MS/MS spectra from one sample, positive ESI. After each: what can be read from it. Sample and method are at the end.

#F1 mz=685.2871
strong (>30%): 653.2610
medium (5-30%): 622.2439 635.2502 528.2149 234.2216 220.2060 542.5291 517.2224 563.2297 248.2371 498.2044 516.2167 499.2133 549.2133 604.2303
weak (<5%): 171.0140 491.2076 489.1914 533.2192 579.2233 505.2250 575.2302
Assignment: Tentative composition C37H41N4O9+. Confidence 0.63. Eluted at 14.6 min.
Fragment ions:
m/z 171.0140 C3H7O8+
m/z 220.2060 C15H26N+
m/z 234.2216 C16H28N+
m/z 489.1914 C29H29O7+ (C8H12N4O2 lost)
m/z 498.2044 C29H28N3O5+ (C8H13NO4 lost)
m/z 499.2133 C31H31O6+ (C6H10N4O3 lost)
m/z 528.2149 C30H30N3O6+ (C7H11NO3 lost)
m/z 604.2303 C32H34N3O9+ (C5H7N lost)
m/z 635.2502 C36H35N4O7+ (CH6O2 lost)
m/z 653.2610 C36H37N4O8+ (CH4O lost)

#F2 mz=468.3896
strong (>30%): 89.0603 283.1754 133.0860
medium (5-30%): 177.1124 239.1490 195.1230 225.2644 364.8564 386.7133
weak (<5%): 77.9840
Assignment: Ion C24H54NO7+, likely [M+NH4]+ of C24H50O7; structure open. Class: Organooxygen compounds. Confidence 0.84. Eluted at 14.6 min.
Candidates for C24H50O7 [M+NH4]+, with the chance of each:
Hexaethylene glycol monododecyl ether, CCCCCCCCCCCCOCCOCCOCCOCCOCCOCCO 0.38
CCCCCCCCCCC(C)OCCOCCOCCOCCOCCOCCO (in silico) 0.05
none of these 0.57
Fragment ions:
m/z 195.1230 C8H19O5+
m/z 239.1490 C10H23O6+
m/z 283.1754 C12H27O7+ (C12H27N lost)

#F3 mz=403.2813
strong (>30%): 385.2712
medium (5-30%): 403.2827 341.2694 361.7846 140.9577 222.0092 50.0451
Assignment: Precursor loses H2O to 385.2712. Tentative formulas, best first: C20H39N2O6+, score 0.46; C23H40NaO4+, score 0.26. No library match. Eluted at 14.6 min.

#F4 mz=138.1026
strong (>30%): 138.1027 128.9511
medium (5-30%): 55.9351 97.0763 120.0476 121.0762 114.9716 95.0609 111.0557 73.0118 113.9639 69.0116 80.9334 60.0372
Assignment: The ion is C7H12N3+. Eluted at 14.6 min.

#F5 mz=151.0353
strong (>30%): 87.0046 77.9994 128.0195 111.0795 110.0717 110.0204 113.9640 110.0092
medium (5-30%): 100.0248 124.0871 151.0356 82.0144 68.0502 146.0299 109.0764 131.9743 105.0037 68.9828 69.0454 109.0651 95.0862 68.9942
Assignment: No formula scored well. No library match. Eluted at 14.7 min.

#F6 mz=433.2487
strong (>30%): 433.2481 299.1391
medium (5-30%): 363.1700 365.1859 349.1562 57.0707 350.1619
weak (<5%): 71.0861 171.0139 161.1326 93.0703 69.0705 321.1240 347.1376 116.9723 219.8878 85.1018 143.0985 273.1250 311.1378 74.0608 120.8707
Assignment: Tentative composition C27H33N2O3+. Confidence 0.51. Eluted at 14.7 min.
Fragment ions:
m/z 57.0707 C4H9+
m/z 69.0705 C5H9+
m/z 71.0861 C5H11+
m/z 93.0703 C7H9+
m/z 161.1326 C12H17+
m/z 299.1391 C17H19N2O3+ (C10H14 lost)
m/z 321.1240 C19H17N2O3+ (C8H16 lost)
m/z 349.1562 C21H21N2O3+ (C6H12 lost)
m/z 365.1859 C22H25N2O3+ (C5H8 lost)
m/z 433.2481 C27H33N2O3+ precursor

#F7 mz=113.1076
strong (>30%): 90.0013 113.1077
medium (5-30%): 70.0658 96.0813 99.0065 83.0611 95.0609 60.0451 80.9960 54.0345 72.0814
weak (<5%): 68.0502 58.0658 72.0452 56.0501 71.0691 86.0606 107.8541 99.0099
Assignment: Ion C6H13N2+, likely [M+H]+ of C6H12N2; structure open. Eluted at 14.7 min.

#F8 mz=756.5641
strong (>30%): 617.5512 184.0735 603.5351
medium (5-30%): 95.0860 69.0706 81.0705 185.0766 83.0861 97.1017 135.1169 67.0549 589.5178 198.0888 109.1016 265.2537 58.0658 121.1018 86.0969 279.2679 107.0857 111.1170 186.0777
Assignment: Low-mass fragments fit 135.1169 C10H15+, 121.1018 C9H13+, 111.1170 C8H15+, 109.1016 C8H13+, 107.0857 C8H11+, 97.1017 C7H13+, 95.0860 C7H11+, 86.0969 C5H12N+, 83.0861 C6H11+, 81.0705 C6H9+, 69.0706 C5H9+, 67.0549 C5H7+, 58.0658 C3H8N+. No formula scored well. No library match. Eluted at 14.7 min.

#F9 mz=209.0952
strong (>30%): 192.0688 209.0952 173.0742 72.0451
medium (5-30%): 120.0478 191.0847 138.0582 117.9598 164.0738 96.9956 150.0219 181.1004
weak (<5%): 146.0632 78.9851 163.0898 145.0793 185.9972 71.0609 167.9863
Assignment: Tentative composition C7H17N2O3S+. This spectrum alone may not be enough to confirm it. Confidence 0.84. Eluted at 14.7 min.
Fragment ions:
m/z 72.0451 C3H6NO+ (C4H11NO2S lost)
m/z 78.9851 CH3O2S+ (C6H14N2O lost)
m/z 96.9956 CH5O3S+ (C6H12N2 lost)
m/z 120.0478 C4H10NOS+ (C3H7NO2 lost)
m/z 138.0582 C4H12NO2S+ (C3H5NO lost)
m/z 146.0632 C6H12NOS+ (CH5NO2 lost)
m/z 150.0219 C4H8NO3S+ (C3H9N lost)
m/z 164.0738 C6H14NO2S+ (CH3NO lost)
m/z 173.0742 C7H13N2OS+ (2 H2O lost)
m/z 181.1004 C6H17N2O2S+ (CO lost)
m/z 191.0847 C7H15N2O2S+ (H2O lost)
m/z 192.0688 C7H14NO3S+ (NH3 lost)
m/z 209.0952 C7H17N2O3S+ precursor

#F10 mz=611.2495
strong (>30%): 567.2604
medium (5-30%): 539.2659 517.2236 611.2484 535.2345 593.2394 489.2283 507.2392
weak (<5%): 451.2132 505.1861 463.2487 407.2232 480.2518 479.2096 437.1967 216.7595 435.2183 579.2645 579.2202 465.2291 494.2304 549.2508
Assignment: Ion C34H35N4O7+, likely [M+H]+ of C34H34N4O7; structure open. Class: Tetrapyrroles and derivatives. Confidence 0.84. Eluted at 14.8 min.
Fragment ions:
m/z 535.2345 C32H31N4O4+ (C2H4O3 lost)
m/z 539.2659 C32H35N4O4+ (C2O3 lost)
m/z 567.2604 C33H35N4O5+ (CO2 lost)
m/z 593.2394 C34H33N4O6+ (H2O lost)
m/z 611.2484 C34H35N4O7+ precursor

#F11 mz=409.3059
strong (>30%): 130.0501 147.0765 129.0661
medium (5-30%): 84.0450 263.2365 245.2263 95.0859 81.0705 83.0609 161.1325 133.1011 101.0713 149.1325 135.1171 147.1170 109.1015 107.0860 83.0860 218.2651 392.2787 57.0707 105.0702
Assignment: A weak lead: FA 18:2 amide of glutamine, C23H40N2O4, [M+H]+. Confidence 0.52. Eluted at 14.8 min.
Fragment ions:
m/z 57.0707 C4H9+
m/z 81.0705 C6H9+
m/z 83.0609 C4H7N2+
m/z 83.0860 C6H11+
m/z 84.0450 C4H6NO+
m/z 95.0859 C7H11+
m/z 101.0713 C4H9N2O+
m/z 105.0702 C8H9+
m/z 107.0860 C8H11+
m/z 109.1015 C8H13+
m/z 129.0661 C5H9N2O2+
m/z 130.0501 C5H8NO3+
m/z 133.1011 C10H13+
m/z 135.1171 C10H15+
m/z 147.0765 C5H11N2O3+
m/z 147.1170 C11H15+
m/z 149.1325 C11H17+
m/z 161.1325 C12H17+
m/z 245.2263 C18H29+ (C5H12N2O4 lost)

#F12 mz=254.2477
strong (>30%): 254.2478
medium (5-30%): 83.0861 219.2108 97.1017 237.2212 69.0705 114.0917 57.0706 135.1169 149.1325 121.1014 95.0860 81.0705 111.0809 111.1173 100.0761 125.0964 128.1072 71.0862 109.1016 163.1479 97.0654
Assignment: Ion C16H32NO+, likely [M+H]+ of C16H31NO; structure open. Class: Fatty Acyls. Confidence 0.75. Eluted at 14.8 min.
Fragment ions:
m/z 57.0706 C4H9+ (C12H23NO lost)
m/z 69.0705 C5H9+ (C11H23NO lost)
m/z 71.0862 C5H11+ (C11H21NO lost)
m/z 81.0705 C6H9+ (C10H23NO lost)
m/z 83.0861 C6H11+ (C10H21NO lost)
m/z 95.0860 C7H11+ (C9H21NO lost)
m/z 97.0654 C6H9O+ (C10H23N lost)
m/z 97.1017 C7H13+ (C9H19NO lost)
m/z 100.0761 C5H10NO+ (C11H22 lost)
m/z 109.1016 C8H13+ (C8H19NO lost)
m/z 111.0809 C7H11O+ (C9H21N lost)
m/z 111.1173 C8H15+ (C8H17NO lost)
m/z 114.0917 C6H12NO+ (C10H20 lost)
m/z 121.1014 C9H13+ (C7H19NO lost)
m/z 125.0964 C8H13O+ (C8H19N lost)
m/z 128.1072 C7H14NO+ (C9H18 lost)
m/z 135.1169 C10H15+ (C6H17NO lost)
m/z 219.2108 C16H27+ (H2O + NH3 lost)
m/z 237.2212 C16H29O+ (NH3 lost)
m/z 254.2478 C16H32NO+ precursor

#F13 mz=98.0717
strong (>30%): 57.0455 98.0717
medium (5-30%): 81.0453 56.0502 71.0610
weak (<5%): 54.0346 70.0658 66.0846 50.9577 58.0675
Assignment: Tentative formulas, best first: C4H8N3+, score 0.86. If right, neutral C4H7N3, [M+H]+. Under C4H8N3+: fragments: 81.0453 C4H5N2+, 71.0610 C3H7N2+, 57.0455 C2H5N2+, 56.0502 C3H6N+. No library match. Eluted at 14.8 min.

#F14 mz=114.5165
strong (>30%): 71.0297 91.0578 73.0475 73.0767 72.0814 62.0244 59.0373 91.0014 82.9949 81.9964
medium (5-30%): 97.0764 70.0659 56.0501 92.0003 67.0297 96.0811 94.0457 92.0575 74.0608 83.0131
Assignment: No formula scored well. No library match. Eluted at 14.8 min.

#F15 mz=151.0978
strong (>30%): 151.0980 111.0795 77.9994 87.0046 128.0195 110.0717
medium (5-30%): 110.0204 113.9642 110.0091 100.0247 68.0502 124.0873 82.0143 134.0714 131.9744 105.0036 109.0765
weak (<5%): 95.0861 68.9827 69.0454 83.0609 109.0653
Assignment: The ion is C7H11N4+. Eluted at 14.8 min.

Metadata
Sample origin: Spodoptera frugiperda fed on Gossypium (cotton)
MS platform: Q Exactive
Preparation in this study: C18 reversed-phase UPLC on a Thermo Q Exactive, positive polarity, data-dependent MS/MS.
Run details: method: C18 reversed phase UPLC, positive mode, Q Exactive; material: larval midgut content
Data set: Massive Cotton pos gutcontent faeces
